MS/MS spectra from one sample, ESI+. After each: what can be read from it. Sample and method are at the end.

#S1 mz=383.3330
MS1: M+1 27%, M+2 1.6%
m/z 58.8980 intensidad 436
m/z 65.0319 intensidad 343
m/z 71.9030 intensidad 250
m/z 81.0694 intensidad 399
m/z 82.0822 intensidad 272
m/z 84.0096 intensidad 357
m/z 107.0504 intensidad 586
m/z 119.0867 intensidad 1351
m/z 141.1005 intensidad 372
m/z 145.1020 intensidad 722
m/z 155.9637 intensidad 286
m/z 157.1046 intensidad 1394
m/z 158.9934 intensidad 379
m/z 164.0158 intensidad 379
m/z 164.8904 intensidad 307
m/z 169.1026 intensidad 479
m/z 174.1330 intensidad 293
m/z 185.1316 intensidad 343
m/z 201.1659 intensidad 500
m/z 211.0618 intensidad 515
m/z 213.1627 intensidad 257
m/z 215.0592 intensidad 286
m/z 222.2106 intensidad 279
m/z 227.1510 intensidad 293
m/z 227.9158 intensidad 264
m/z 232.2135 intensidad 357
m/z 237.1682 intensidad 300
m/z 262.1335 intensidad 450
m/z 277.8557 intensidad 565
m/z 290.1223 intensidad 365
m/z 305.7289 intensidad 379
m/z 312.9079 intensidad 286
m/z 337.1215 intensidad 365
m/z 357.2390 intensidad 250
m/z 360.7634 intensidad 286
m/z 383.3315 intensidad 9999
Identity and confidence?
The ion is C27H43O+. A better scan would help confirm this. RT = 852 s Collision energy 15.

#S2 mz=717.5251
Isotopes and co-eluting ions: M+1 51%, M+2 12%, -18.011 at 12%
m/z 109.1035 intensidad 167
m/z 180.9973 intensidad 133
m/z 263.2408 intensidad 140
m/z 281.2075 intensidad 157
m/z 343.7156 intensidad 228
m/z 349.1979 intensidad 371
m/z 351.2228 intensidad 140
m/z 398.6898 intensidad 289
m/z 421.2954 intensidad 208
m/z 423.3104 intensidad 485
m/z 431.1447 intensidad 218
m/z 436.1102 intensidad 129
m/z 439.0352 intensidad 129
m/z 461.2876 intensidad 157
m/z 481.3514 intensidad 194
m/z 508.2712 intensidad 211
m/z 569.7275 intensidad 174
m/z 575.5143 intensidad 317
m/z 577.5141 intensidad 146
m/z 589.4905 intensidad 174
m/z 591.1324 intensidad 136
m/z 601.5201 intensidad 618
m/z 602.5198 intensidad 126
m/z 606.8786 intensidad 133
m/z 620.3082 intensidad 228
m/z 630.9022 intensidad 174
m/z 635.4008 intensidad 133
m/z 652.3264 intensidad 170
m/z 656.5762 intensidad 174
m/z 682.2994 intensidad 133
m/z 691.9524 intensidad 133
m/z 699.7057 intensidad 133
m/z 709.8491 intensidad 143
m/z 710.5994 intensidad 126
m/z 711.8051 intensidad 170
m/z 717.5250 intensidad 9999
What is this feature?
Ranked ion formulas (unconfirmed): C43H73O8+ (49% of fragment height). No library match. RT = 852 s Collision energy 15.

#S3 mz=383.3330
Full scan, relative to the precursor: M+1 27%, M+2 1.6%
m/z 67.0549 intensidad 233 = C5H7+
m/z 79.0540 intensidad 663 = C6H7+
m/z 81.0702 intensidad 406 = C6H9+
m/z 95.0859 intensidad 526 = C7H11+
m/z 105.0728 intensidad 535
m/z 107.0853 intensidad 269 = C8H11+
m/z 116.0593 intensidad 191
m/z 119.0843 intensidad 418 = C9H11+
m/z 121.0654 intensidad 269 = C8H9O+
m/z 128.0616 intensidad 203
m/z 131.0882 intensidad 341
m/z 137.0973 intensidad 173 = C9H13O+
m/z 141.0693 intensidad 197 = C11H9+
m/z 145.1005 intensidad 185 = C11H13+
m/z 147.1159 intensidad 305 = C11H15+
m/z 148.1213 intensidad 293
m/z 154.1329 intensidad 179
m/z 155.0862 intensidad 329 = C12H11+
m/z 156.0912 intensidad 394
m/z 157.1039 intensidad 579
m/z 171.1171 intensidad 424 = C13H15+
m/z 173.0995 intensidad 364
m/z 175.0998 intensidad 269
m/z 184.1274 intensidad 256
m/z 185.1372 intensidad 364
m/z 187.1480 intensidad 299 = C14H19+
m/z 192.1222 intensidad 215
m/z 243.2105 intensidad 388 = C18H27+
m/z 247.2427 intensidad 227 = C18H31+
m/z 249.2481 intensidad 239
m/z 270.1996 intensidad 293
m/z 303.2701 intensidad 388 = C21H35O+ (C6H8 lost)
m/z 324.2123 intensidad 209
m/z 343.9536 intensidad 215
m/z 355.3389 intensidad 203
m/z 383.3317 intensidad 9999 = precursor
What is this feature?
The ion is C27H43O+. Class: Steroids and steroid derivatives. A better scan would help confirm this. Estimated probability 0.98. RT = 853 s Collision energy 15.
Candidates, with the chance of each: alfacalcidol, C=C1C(=CC=C2CCCC3(C)C2CCC3C(C)CCCC(C)C)CC(O)CC1O as [M+H-H2O]+: 0.35; Cholest-4,6-Dien-3-One, CC(C)CCCC(C)C1CCC2C3C=CC4=CC(=O)CCC4(C)C3CCC12C as [M+H]+: 0.14; 3,5-cholestadien-7-one, CC(C)CCCC(C)C1CCC2C3C(=O)C=C4C=CCCC4(C)C3CCC12C as [M+H]+: 0.09; C=C1C(O)CC(=CC=C2CCCC3(C)C2CCC3C(C)CCCC(C)C)CC1O as [M+H-H2O]+: 0.04; C=C1CCC(OO)CC1=CC=C1CCCC2(C)C1CCC2C(C)CCCC(C)C as [M+H-H2O]+: 0.04; other: 0.34

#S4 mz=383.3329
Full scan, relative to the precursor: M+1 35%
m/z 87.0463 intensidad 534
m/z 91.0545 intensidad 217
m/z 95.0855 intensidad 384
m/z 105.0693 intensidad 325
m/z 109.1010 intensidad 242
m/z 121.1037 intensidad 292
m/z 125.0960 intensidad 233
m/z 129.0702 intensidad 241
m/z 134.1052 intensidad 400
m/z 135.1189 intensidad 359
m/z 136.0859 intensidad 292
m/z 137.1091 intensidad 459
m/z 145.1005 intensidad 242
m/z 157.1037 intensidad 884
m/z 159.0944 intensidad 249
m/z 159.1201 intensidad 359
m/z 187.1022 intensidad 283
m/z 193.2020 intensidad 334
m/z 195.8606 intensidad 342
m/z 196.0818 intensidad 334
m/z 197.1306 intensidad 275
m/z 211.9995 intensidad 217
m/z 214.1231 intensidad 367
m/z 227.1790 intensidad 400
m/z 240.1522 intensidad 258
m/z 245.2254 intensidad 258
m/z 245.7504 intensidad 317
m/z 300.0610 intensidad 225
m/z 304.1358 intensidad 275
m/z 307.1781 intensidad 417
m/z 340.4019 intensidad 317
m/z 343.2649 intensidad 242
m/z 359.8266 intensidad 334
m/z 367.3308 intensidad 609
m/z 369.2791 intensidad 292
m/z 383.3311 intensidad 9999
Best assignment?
The ion is C27H43O+. A better scan would help confirm this. RT = 856 s Collision energy 15.

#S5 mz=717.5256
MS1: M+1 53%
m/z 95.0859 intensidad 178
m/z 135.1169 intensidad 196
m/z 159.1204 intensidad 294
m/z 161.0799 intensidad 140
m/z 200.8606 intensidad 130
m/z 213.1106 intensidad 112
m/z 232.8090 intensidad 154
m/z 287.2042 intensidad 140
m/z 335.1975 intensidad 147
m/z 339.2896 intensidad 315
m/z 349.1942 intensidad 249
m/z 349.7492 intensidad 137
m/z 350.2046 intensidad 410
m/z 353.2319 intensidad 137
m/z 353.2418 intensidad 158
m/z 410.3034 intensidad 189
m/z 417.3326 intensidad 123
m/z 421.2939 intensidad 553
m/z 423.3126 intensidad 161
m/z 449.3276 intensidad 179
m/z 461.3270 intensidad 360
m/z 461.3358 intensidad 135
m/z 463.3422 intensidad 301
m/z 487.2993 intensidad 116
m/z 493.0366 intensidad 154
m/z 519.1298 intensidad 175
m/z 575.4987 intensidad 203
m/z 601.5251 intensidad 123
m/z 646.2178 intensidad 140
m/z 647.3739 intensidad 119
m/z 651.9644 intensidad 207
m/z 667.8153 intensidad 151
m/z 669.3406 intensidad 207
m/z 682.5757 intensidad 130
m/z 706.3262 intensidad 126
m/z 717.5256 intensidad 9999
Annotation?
No formula scored well. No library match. RT = 856 s Collision energy 15.

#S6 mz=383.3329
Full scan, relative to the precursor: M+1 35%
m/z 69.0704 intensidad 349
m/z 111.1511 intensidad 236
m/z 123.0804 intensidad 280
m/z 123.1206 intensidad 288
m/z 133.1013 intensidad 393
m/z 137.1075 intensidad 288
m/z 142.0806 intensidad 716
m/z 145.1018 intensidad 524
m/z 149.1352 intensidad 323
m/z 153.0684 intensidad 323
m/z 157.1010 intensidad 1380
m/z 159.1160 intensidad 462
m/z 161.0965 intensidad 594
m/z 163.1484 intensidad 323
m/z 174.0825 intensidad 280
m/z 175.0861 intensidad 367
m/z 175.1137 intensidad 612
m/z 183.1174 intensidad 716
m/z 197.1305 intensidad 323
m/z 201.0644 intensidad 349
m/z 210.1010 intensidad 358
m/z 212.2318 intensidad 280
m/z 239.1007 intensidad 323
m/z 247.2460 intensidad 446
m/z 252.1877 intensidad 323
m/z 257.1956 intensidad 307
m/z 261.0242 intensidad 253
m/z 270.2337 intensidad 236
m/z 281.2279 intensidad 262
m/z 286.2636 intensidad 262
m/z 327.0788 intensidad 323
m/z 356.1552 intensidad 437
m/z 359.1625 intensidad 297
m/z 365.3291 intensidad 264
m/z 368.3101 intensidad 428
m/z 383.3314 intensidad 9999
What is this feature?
The ion is C27H43O+. A better scan would help confirm this. RT = 857 s Collision energy 15.

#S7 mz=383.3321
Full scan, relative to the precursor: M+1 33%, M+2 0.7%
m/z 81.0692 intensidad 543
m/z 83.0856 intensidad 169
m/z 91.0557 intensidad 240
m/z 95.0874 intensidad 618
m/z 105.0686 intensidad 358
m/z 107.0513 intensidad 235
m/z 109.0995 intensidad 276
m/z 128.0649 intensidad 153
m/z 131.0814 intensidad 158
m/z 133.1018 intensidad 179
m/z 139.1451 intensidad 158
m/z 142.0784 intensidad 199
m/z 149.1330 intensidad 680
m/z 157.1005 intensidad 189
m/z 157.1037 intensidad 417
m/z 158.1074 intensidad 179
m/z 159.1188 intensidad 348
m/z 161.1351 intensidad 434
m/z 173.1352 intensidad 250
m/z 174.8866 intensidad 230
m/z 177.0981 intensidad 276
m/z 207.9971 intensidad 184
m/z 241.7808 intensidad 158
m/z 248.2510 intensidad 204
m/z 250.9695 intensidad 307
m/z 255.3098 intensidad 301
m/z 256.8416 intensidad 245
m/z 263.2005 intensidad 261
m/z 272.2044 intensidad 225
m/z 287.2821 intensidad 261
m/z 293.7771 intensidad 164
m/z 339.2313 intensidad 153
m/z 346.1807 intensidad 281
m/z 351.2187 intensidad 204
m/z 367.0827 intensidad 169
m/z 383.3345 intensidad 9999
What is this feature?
No formula scored well. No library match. RT = 858 s Collision energy 15.

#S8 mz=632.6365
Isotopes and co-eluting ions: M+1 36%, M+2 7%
m/z 252.2678 intensidad 1052 = C17H34N+
m/z 264.2694 intensidad 9999 = C18H34N+
m/z 265.2717 intensidad 1608
m/z 265.2794 intensidad 1189
m/z 282.2784 intensidad 879 = C18H36NO+
m/z 282.2872 intensidad 833
m/z 283.2790 intensidad 443
m/z 614.6224 intensidad 422 = C42H80NO+ (H2O lost)
m/z 632.6346 intensidad 3628 = precursor
Which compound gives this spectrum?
Probably Cer 42:1;O2, C42H83NO3, as [M+H-H2O]+. Estimated probability 0.79. RT = 858 s Collision energy 15.

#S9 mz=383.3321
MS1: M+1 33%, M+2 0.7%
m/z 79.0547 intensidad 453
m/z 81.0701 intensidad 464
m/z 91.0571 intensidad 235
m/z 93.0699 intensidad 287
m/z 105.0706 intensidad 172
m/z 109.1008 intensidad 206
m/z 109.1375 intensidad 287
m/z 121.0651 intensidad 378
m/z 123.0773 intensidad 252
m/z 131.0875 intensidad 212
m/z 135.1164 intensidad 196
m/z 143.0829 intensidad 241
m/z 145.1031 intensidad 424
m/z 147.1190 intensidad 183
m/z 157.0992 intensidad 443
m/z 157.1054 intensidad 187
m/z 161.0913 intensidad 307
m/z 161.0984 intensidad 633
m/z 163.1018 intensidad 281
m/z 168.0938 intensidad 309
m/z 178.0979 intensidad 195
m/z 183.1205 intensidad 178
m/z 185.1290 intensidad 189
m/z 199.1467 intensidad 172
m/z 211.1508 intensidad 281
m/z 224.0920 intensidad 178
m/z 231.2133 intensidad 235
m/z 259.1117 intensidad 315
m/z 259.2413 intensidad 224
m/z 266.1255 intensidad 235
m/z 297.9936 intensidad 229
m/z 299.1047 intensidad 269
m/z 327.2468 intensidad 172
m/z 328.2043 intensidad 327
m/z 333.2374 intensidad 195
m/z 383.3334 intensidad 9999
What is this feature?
The ion is C27H43O+. A better scan would help confirm this. RT = 859 s Collision energy 15.

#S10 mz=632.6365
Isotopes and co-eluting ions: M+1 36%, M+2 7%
m/z 264.2703 intensidad 9999 = C18H34N+
m/z 265.2746 intensidad 2059
m/z 283.2890 intensidad 452
m/z 632.6351 intensidad 1827 = precursor
Which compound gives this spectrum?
Probably Cer 42:1;O2, C42H83NO3, as [M+H-H2O]+. Estimated probability 0.79. RT = 859 s Collision energy 15.

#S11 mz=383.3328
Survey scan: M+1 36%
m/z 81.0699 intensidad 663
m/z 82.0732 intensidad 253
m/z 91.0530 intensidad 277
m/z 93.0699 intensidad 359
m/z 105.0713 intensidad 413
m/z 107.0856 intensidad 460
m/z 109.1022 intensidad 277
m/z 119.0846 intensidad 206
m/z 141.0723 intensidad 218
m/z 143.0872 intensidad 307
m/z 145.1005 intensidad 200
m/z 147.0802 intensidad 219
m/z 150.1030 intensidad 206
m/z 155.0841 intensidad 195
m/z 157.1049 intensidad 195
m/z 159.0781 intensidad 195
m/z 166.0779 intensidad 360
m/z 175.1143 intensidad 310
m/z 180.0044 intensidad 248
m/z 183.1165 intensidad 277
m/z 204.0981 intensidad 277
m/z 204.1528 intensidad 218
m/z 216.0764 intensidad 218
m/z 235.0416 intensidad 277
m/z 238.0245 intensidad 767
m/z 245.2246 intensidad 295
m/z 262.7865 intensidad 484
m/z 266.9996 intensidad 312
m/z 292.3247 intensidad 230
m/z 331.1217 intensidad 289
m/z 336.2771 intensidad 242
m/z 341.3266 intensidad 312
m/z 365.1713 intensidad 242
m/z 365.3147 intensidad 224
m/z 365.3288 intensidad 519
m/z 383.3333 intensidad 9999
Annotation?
The ion is C27H43O+. A better scan would help confirm this. RT = 860 s Collision energy 15.

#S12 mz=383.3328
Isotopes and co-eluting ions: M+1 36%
m/z 67.0540 intensidad 449 = C5H7+
m/z 68.0572 intensidad 315
m/z 91.0551 intensidad 606 = C7H7+
m/z 95.0860 intensidad 693 = C7H11+
m/z 105.0705 intensidad 984 = C8H9+
m/z 107.0853 intensidad 1000 = C8H11+
m/z 109.1018 intensidad 409 = C8H13+
m/z 117.0693 intensidad 228 = C9H9+
m/z 128.0616 intensidad 243
m/z 135.1167 intensidad 578 = C10H15+
m/z 135.1222 intensidad 358
m/z 137.0027 intensidad 291
m/z 137.9790 intensidad 283
m/z 147.1184 intensidad 511
m/z 151.1469 intensidad 527 = C11H19+
m/z 157.1040 intensidad 708
m/z 159.1178 intensidad 732 = C12H15+
m/z 166.0755 intensidad 268
m/z 173.1348 intensidad 346
m/z 177.1599 intensidad 244
m/z 180.8707 intensidad 228
m/z 185.1325 intensidad 362 = C14H17+
m/z 211.1476 intensidad 307 = C16H19+
m/z 222.9421 intensidad 315
m/z 229.1582 intensidad 393 = C16H21O+
m/z 237.0822 intensidad 252
m/z 243.1745 intensidad 236 = C17H23O+
m/z 248.2478 intensidad 220
m/z 252.1269 intensidad 213
m/z 257.2316 intensidad 299
m/z 281.2245 intensidad 228 = C21H29+
m/z 301.2849 intensidad 260 = C22H37+ (C5H6O lost)
m/z 312.1299 intensidad 763
m/z 341.0846 intensidad 220
m/z 365.3297 intensidad 661
m/z 383.3322 intensidad 9999 = precursor
What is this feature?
The ion is C27H43O+. A better scan would help confirm this. Estimated probability 0.97. RT = 861 s Collision energy 15.
Candidates, with the chance of each: 3,5-cholestadien-7-one, CC(C)CCCC(C)C1CCC2C3C(=O)C=C4C=CCCC4(C)C3CCC12C as [M+H]+: 0.07; alfacalcidol, C=C1C(=CC=C2CCCC3(C)C2CCC3C(C)CCCC(C)C)CC(O)CC1O as [M+H-H2O]+: 0.06; CC(C)CCCC(C)C1CCC2C3=CC=C4CC(O)C=CC4(C)C3CCC21C as [M+H]+: 0.04; C=C1CCC(O)(O)CC1=CC=C1CCCC2(C)C1CCC2C(C)CCCC(C)C as [M+H-H2O]+: 0.03; other: 0.80

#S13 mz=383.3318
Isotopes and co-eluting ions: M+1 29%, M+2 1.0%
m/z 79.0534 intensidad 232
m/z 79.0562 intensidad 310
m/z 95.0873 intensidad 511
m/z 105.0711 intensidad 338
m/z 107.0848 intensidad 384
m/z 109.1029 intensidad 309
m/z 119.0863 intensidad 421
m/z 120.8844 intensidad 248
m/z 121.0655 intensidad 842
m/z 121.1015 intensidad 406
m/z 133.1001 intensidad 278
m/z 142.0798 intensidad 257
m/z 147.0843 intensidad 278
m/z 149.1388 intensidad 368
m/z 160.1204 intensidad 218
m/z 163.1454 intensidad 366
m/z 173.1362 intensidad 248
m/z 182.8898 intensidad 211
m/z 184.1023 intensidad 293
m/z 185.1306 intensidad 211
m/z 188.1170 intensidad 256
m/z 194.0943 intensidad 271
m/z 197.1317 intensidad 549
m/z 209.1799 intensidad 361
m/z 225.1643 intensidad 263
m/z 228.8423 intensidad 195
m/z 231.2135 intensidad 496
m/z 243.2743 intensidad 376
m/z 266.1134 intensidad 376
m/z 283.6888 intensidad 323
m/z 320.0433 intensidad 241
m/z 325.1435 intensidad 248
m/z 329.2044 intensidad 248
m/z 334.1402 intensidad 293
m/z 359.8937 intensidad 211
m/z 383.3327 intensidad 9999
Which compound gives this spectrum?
The ion is C27H43O+. A better scan would help confirm this. RT = 862 s Collision energy 15.

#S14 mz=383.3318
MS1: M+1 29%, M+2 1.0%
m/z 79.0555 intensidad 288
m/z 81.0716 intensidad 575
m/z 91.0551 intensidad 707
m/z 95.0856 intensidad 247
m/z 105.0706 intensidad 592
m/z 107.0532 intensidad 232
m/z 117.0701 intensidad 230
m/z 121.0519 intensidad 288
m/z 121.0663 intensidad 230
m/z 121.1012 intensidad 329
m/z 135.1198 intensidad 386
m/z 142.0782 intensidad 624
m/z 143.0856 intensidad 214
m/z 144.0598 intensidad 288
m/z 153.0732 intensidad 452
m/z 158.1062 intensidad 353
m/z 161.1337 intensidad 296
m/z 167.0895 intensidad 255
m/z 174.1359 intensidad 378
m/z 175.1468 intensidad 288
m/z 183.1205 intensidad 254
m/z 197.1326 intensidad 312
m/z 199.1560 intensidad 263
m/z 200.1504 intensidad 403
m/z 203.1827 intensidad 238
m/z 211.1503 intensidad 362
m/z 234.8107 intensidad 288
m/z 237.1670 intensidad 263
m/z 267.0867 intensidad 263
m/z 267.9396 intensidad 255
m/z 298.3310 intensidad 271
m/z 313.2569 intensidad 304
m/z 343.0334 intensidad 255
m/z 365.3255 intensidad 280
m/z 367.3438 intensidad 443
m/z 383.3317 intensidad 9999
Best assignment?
The ion is C27H43O+. A better scan would help confirm this. RT = 863 s Collision energy 15.

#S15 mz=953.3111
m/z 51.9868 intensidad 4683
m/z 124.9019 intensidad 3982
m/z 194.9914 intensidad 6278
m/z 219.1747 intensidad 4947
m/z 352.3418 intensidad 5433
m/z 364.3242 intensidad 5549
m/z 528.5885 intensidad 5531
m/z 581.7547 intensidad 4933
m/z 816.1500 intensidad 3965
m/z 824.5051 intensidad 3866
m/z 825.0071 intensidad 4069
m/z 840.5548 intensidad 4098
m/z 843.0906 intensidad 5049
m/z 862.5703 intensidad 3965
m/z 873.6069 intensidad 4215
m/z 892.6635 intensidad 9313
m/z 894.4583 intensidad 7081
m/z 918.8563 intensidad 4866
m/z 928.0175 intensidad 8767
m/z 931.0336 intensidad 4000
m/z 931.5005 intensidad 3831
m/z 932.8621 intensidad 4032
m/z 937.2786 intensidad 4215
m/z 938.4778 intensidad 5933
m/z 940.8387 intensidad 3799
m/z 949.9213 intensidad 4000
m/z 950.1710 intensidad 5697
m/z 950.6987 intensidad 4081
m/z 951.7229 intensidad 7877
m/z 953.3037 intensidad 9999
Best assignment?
Likely multiply charged ion. This ion alone may not settle the call. Estimated probability 0.90. The spectrum may be mixed. RT = 864 s Collision energy 15.

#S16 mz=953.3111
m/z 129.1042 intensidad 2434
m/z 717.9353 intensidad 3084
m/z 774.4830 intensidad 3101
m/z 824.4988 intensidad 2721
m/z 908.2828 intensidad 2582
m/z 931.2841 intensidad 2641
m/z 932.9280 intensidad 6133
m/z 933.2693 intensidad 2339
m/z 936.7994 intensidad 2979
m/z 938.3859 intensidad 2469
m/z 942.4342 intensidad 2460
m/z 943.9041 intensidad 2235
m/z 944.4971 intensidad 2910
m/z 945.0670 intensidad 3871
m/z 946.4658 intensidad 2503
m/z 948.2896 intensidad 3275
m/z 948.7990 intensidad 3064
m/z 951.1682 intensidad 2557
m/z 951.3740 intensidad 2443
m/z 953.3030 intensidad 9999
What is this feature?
Likely multiply charged ion. This ion alone may not settle the call. Estimated probability 0.90. The spectrum may be mixed. RT = 864 s Collision energy 15.

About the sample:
Instrument: Waters SYNAPT G2-S
